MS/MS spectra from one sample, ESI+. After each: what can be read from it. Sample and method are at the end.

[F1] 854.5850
85.0991 : 5, 87.0445 : 5 "C4H7O2+", 89.0593 : 30 "C4H9O2+", 121.0684 : 7, 131.0724 : 5, 133.0854 : 20 "C6H13O3+",
135.0838 : 5, 147.0804 : 5 "C10H11O+", 165.0885 : 5, 175.0978 : 6, 177.1122 : 21 "C8H17O4+", 215.0869 : 7,
221.1343 : 5, 247.2053 : 19 "C17H27O+", 248.2145 : 6 "C17H28O+•", 257.1404 : 4 "C16H19NO2+•", 291.2317 : 17 "C19H31O2+", 297.1709 : 4 "C16H25O5+",
331.1724 : 5, 347.1699 : 4 "C16H27O8+", 419.2307 : 7 "C23H33NO6+•", 611.3141 : 7 "C27H49NO14+•", 773.4284 : 10, 774.4326 : 4,
837.5561 : 7 "C43H81O15+", 851.5590 : 6, 852.9951 : 7, 854.5834 : 100 "precursor"
-> Best ion formula, uncertain: C43H84NO15+. Confidence 0.79. RT = 6.3 min

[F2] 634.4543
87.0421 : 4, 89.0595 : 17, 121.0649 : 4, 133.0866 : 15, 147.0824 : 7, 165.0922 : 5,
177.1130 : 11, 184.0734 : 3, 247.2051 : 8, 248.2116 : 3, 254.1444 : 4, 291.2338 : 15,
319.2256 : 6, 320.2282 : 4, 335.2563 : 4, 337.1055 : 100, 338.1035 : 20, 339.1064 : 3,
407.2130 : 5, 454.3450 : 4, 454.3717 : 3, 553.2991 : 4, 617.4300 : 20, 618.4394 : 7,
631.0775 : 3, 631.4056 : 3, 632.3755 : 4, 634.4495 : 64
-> Best ion formula, uncertain: C33H64NO10+. This scan alone may not settle the call. RT = 6.3 min

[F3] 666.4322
85.1009 : 4, 89.0575 : 6, 121.0628 : 2, 124.9993 : 5 "C2H6O4P+", 133.0867 : 8 "C6H13O3+", 155.0984 : 2,
165.0926 : 2, 177.1128 : 5 "C8H17O4+", 184.0738 : 99 "C5H15NO4P+", 185.0767 : 6, 221.1404 : 4, 243.1535 : 3,
261.2218 : 3, 365.1365 : 2, 502.3769 : 2, 657.4259 : 5, 657.9061 : 2, 663.3746 : 4,
663.4653 : 55, 663.9579 : 4, 664.4697 : 25, 666.4338 : 100 "precursor"
-> Likely the lipid PC 25:1;O2 (C33H64NO10P, [M+H]+). This scan alone may not settle the call. Confidence 0.75. RT = 6.3 min

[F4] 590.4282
85.1011 : 7 "C6H13+", 87.0436 : 5 "C4H7O2+", 89.0582 : 9, 90.0599 : 4, 121.0641 : 9 "C8H9O+", 133.0866 : 19,
147.0799 : 6 "C10H11O+", 149.0983 : 5, 163.1116 : 4 "C11H15O+", 165.0908 : 8 "C10H13O2+", 166.0888 : 6, 177.1126 : 10,
184.1023 : 3, 191.1104 : 5, 210.1184 : 4, 232.1311 : 4, 247.1759 : 3, 247.2068 : 14,
248.2103 : 4, 291.2335 : 11, 292.2386 : 4, 447.2656 : 4, 509.2716 : 3, 573.3986 : 30 "C31H57O9+",
574.4025 : 12, 587.3674 : 3, 588.3795 : 4, 590.4262 : 100 "precursor"
-> C31H60NO9+; most likely C31H56O9 as [M+NH4]+. No structure assigned. Confidence 0.75. RT = 6.3 min.
Possible structures for C31H56O9 [M+NH4]+ (probability): CCCCCCC(C)(C)c1ccc(OCCOCCOCCOCCOCCOCCOCCOCCO)cc1 0.19; CCCCCCCCCc1ccc(OCCOCCOCCOCCOCCOCCOCCOCCO)cc1 0.18; not listed 0.63

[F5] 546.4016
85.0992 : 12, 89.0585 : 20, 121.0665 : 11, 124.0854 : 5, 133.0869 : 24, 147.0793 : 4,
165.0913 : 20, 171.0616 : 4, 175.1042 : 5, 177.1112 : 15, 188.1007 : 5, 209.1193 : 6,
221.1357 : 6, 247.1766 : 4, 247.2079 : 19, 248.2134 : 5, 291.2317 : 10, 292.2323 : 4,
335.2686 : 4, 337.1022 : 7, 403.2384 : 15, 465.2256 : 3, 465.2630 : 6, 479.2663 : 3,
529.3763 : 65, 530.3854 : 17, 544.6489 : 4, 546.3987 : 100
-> C29H56NO8+; most likely C29H52O8 as [M+NH4]+. No structure assigned. RT = 6.3 min

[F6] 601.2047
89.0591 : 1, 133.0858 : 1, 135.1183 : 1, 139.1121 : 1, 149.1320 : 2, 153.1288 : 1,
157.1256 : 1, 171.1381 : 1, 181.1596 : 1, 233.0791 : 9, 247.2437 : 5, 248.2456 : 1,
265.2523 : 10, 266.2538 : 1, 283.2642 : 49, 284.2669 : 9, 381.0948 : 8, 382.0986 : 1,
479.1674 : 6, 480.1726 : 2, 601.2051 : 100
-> Best ion formula, uncertain: C32H34NaO10+. This scan alone may not settle the call. RT = 6.4 min

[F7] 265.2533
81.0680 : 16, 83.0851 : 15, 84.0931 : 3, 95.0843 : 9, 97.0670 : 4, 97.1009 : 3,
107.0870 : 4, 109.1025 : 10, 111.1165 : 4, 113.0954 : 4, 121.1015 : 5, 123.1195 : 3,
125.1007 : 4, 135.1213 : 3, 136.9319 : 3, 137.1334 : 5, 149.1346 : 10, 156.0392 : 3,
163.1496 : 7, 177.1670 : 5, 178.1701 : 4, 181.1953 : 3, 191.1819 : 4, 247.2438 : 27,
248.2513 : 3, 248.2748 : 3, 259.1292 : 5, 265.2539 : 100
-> Composition C18H33O+; not identified further. RT = 6.4 min

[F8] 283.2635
81.0689 : 30 "C6H9+", 83.0846 : 51 "C6H11+", 85.0994 : 47, 93.0690 : 29 "C7H9+", 95.0853 : 35 "C7H11+", 97.0645 : 20 "C6H9O+",
97.1002 : 38 "C7H13+", 107.0839 : 20, 111.0800 : 33 "C7H11O+", 111.1180 : 21, 121.1016 : 46 "C9H13+", 125.0955 : 33 "C8H13O+",
125.1331 : 22 "C9H17+", 135.1174 : 39 "C10H15+", 139.1131 : 48, 149.1329 : 45 "C11H17+", 153.1270 : 27 "C10H17O+", 163.1476 : 47,
167.1414 : 31, 177.1686 : 24, 191.1794 : 31, 195.1749 : 28 "C13H23O+", 209.1896 : 37 "C14H25O+", 247.2433 : 100,
248.2460 : 23, 265.2511 : 86 "C18H33O+", 266.2571 : 33, 283.2614 : 32 "precursor"
-> C18H35O2+; most likely C18H34O2 as [M+H]+. No structure assigned. Confidence 0.79. RT = 6.4 min

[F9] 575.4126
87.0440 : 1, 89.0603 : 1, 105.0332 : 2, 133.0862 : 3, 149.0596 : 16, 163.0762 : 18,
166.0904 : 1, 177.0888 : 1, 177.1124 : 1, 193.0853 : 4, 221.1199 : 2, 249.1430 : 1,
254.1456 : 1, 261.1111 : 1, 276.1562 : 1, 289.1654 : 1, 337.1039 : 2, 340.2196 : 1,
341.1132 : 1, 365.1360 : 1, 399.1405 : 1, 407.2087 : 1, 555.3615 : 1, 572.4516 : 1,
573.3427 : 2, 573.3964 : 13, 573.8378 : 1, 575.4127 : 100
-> Best ion formula, uncertain: C29H60NaO9+. This ion alone may not settle the call. RT = 6.4 min

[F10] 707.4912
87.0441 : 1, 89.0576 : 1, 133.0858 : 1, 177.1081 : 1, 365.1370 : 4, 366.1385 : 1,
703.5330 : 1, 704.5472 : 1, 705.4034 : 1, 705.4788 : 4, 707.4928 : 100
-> Best ion formula, uncertain: C35H72NaO12+. This ion alone may not settle the call. RT = 6.4 min

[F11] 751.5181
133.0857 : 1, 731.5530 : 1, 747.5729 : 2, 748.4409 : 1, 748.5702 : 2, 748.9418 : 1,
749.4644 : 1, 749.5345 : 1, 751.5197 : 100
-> Best ion formula, uncertain: C37H76NaO13+. This ion alone may not settle the call. RT = 6.5 min

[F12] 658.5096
81.0675 : 1, 85.1011 : 4 "C6H13+", 87.0433 : 3 "C4H7O2+", 89.0594 : 17 "C4H9O2+", 97.1015 : 1 "C7H13+", 99.1150 : 1,
111.1193 : 2, 113.1287 : 1, 117.0887 : 1, 125.1304 : 1, 127.1459 : 2, 131.0729 : 2,
133.0860 : 20 "C6H13O3+", 134.0879 : 2, 177.1112 : 11 "C8H17O4+", 183.2122 : 2, 221.1398 : 1, 265.1650 : 1 "C12H25O6+",
271.2636 : 1 "C17H35O2+", 315.2877 : 2 "C19H39O3+", 459.2782 : 2 "C20H43O11+", 597.4551 : 2 "C31H65O10+", 641.4046 : 1, 641.4874 : 18,
642.4894 : 7, 643.4915 : 1, 655.4142 : 1, 658.5102 : 100 "precursor"
-> [M+NH4]+ of C33H68O11; a weak lead is C13-Alcohol-10-ethoxylate, CCCCCCCCCCCCCOCCOCCOCCOCCOCCOCCOCCOCCOCCOCCO or something close to it. Class: Organooxygen compounds. Confidence 0.52. RT = 6.5 min.
Possible structures for C33H68O11 [M+NH4]+ (probability): C13-Alcohol-10-ethoxylate, CCCCCCCCCCCCCOCCOCCOCCOCCOCCOCCOCCOCCOCCOCCO 0.40; CC(C)CCCCCCCCCCOCCOCCOCCOCCOCCOCCOCCOCCOCCOCCO 0.07; not listed 0.53

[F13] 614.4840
85.1008 : 3 "C6H13+", 89.0590 : 15 "C4H9O2+", 97.1063 : 1, 99.1159 : 2 "C7H15+", 113.1300 : 3, 117.0916 : 1 "C6H13O2+",
118.0969 : 1, 121.0670 : 1, 127.1468 : 1, 133.0862 : 21 "C6H13O3+", 134.0920 : 2, 135.0990 : 1,
141.1617 : 1, 177.1133 : 8, 178.1184 : 1, 183.2106 : 3 "C13H27+", 221.1423 : 3, 265.1633 : 1 "C12H25O6+",
271.2643 : 1 "C17H35O2+", 309.1932 : 1, 315.2870 : 2, 321.2413 : 3 "C20H33O3+", 371.2137 : 1, 415.2516 : 3 "C18H39O10+",
597.4589 : 25 "C31H65O10+", 598.4610 : 11, 599.4656 : 1, 614.4844 : 100 "precursor"
-> [M+NH4]+ of C31H64O10; a weak lead is CCCCCCCCCCCCCOCCOCCOCCOCCOCCOCCOCCOCCOCCO or something close to it. Class: Organooxygen compounds. Confidence 0.51. RT = 6.6 min.
Possible structures for C31H64O10 [M+NH4]+ (probability): CCCCCCCCCCCCCOCCOCCOCCOCCOCCOCCOCCOCCOCCO 0.37; CC(C)CCCCCCCCCCOCCOCCOCCOCCOCCOCCOCCOCCOCCO 0.06; CCCCCCCCCCC(C)COCCOCCOCCOCCOCCOCCOCCOCCOCCO 0.04; not listed 0.53

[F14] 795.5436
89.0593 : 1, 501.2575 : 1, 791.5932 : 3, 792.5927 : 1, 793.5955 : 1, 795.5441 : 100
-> Best ion formula, uncertain: C39H80NaO14+. This ion alone may not settle the call. RT = 6.6 min

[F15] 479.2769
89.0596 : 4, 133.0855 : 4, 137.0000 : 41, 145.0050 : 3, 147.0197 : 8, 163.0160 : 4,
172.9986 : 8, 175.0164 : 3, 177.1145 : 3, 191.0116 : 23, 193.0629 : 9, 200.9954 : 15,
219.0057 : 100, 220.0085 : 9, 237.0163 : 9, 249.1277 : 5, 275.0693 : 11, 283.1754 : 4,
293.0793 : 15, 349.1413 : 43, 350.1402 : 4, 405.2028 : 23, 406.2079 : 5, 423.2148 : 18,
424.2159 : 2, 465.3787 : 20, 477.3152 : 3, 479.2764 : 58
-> Mass differences fit C4H8 to 423.2148. Ranked ion formulas (unconfirmed): C23H44O8P+ (83% of fragment height). The first would be C23H43O8P as [M+H]+. If C23H44O8P+: peaks explained: 423.2148 C19H36O8P+, 405.2028 C19H34O7P+, 349.1413 C15H26O7P+, 293.0793 C11H18O7P+, 249.1277 C18H17O+, 237.0163 C7H10O7P+, 219.0057 C7H8O6P+, 200.9954 C7H6O5P+, 193.0629 C7H14O4P+, 172.9986 C6H6O4P+, 147.0197 C5H8O3P+, 137.0000 C3H6O4P+, 133.0855 C6H13O3+, 89.0596 C4H9O2+. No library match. RT = 6.6 min

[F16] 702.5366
85.0995 : 3, 86.1058 : 1, 87.0458 : 1, 89.0596 : 18 "C4H9O2+", 90.0631 : 1, 99.1161 : 3 "C7H15+",
113.1320 : 3 "C8H17+", 117.0905 : 2 "C6H13O2+", 127.1475 : 1 "C9H19+", 131.0724 : 1, 133.0859 : 20 "C6H13O3+", 134.0915 : 1,
141.1653 : 1, 177.1129 : 8 "C8H17O4+", 183.2098 : 3 "C13H27+", 221.1376 : 2 "C10H21O5+", 227.2366 : 2 "C15H31O+", 265.1632 : 2 "C12H25O6+",
271.2623 : 3 "C17H35O2+", 283.1811 : 1, 315.2916 : 2 "C22H37N+•", 503.3053 : 1 "C22H47O12+", 504.3083 : 1, 641.4814 : 3 "C33H69O11+",
685.5132 : 12, 686.5110 : 4, 687.5242 : 1, 702.5366 : 100 "precursor"
-> [M+NH4]+ of C35H72O12; a weak lead is CCCCCCCCCCCCCOCCOCCOCCOCCOCCOCCOCCOCCOCCOCCOCCO or something close to it. Class: Organooxygen compounds. Confidence 0.52. RT = 6.6 min.
Possible structures for C35H72O12 [M+NH4]+ (probability): CCCCCCCCCCCCCOCCOCCOCCOCCOCCOCCOCCOCCOCCOCCOCCO 0.41; CC(C)CCCCCCCCCCOCCOCCOCCOCCOCCOCCOCCOCCOCCOCCOCCO 0.07; not listed 0.52

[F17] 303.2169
89.0229 : 100 "C3H5O3+", 90.0266 : 3, 145.0862 : 87 "C7H13O3+", 146.0896 : 9, 201.1482 : 19 "C11H21O3+", 219.1572 : 3
-> [M+H]+ of C16H30O5, probably dibutyl 2-butoxybutanedioate, CCCCOC(=O)CC(OCCCC)C(=O)OCCCC. Confidence 0.72. RT = 6.6 min.
Possible structures for C16H30O5 [M+H]+ (probability): dibutyl 2-butoxybutanedioate, CCCCOC(=O)CC(OCCCC)C(=O)OCCCC 0.72; bis(2-methylpropyl) 2-(2-methylpropoxy)butanedioate, CC(C)COC(=O)CC(OCC(C)C)C(=O)OCC(C)C 0.03; not listed 0.25

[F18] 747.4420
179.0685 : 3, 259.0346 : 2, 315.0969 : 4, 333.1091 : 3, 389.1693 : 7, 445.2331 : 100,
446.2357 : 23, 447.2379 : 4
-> Ranked ion formulas (unconfirmed): C40H63N2O11+ (94% of fragment height). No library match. RT = 6.6 min

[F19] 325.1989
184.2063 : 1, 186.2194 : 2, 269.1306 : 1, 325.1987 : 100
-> Composition C16H30NaO5+; not identified further. This ion alone may not settle the call. RT = 6.6 min

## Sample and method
Organism: Homo sapiens
MS platform: maXis
Material: feces
Dataset: Danone fermentation study
